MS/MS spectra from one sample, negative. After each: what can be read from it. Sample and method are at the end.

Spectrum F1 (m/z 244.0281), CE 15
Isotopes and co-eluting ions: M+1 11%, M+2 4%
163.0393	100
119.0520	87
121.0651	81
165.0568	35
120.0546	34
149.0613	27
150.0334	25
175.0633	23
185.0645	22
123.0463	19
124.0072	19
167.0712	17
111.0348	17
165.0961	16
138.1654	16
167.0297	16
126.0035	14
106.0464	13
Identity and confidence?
Tentative composition C9H10NO5S-. tR 143 s.

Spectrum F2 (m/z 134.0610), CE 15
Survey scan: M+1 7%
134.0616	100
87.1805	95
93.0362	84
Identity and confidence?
Tentative composition C8H8NO-. This scan alone may not settle the call. Much of the strong signal is not assigned to this ion. tR 147 s.

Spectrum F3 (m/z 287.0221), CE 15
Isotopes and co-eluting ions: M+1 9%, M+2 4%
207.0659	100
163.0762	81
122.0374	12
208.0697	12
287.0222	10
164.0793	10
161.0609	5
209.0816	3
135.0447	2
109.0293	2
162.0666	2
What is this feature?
Ion C11H11O7S-, likely [M-H]- of C11H12O7S; structure open. Confidence 0.84. tR 149 s.
Structure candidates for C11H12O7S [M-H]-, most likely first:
  O=C1CCC(Cc2ccc(O)c(OS(=O)(=O)O)c2)O1: 6%
  O=C1CCC(Cc2ccc(OS(=O)(=O)O)c(O)c2)O1: 5%
  not listed: 89%
Peaks:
  287.0222: C11H11O7S- precursor
  207.0659: C11H11O4- loss of SO3
  163.0762: C10H11O2- loss of CO5S
  161.0609: C10H9O2- loss of CH2O5S

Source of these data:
MS platform: Waters SYNAPT G2-S
